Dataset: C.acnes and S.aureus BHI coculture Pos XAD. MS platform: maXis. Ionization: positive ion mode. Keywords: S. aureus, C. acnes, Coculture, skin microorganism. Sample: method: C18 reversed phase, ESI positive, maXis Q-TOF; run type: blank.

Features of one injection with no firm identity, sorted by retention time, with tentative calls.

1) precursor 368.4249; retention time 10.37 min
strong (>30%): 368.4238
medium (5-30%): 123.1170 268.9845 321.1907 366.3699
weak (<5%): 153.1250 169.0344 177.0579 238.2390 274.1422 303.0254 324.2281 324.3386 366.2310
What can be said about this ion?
Tentative composition C25H54N+. This scan alone may not settle the call.

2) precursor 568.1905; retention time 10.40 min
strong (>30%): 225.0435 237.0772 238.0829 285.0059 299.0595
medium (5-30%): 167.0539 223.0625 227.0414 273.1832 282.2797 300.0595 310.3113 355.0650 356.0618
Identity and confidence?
Reads as siloxane background ion. Estimated probability 0.95.

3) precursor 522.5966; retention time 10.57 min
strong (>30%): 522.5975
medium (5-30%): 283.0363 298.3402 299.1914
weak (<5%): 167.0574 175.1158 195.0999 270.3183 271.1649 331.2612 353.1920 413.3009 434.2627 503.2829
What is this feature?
Tentative composition C36H76N+.

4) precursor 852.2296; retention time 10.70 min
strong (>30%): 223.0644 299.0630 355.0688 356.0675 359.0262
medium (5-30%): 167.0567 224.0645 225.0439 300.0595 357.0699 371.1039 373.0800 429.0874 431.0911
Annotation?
Reads as siloxane background ion. Estimated probability 0.95.

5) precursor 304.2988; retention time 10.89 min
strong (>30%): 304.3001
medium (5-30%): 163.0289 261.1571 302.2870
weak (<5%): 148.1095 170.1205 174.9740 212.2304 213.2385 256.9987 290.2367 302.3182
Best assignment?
Ion formula C21H38N+; adduct and structure open. This scan alone may not settle the call.

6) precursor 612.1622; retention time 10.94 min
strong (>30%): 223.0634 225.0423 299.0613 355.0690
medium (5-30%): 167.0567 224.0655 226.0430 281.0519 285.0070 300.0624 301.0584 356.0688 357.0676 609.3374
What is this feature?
Reads as siloxane background ion. Estimated probability 0.95.

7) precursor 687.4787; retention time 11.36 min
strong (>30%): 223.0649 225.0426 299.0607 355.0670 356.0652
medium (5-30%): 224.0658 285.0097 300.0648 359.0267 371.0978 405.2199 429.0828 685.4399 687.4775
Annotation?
Reads as siloxane background ion. Estimated probability 0.95.

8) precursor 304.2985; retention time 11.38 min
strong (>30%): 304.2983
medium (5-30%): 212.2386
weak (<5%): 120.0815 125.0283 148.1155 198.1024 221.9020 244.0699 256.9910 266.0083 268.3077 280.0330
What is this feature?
Tentative composition C21H38N+.
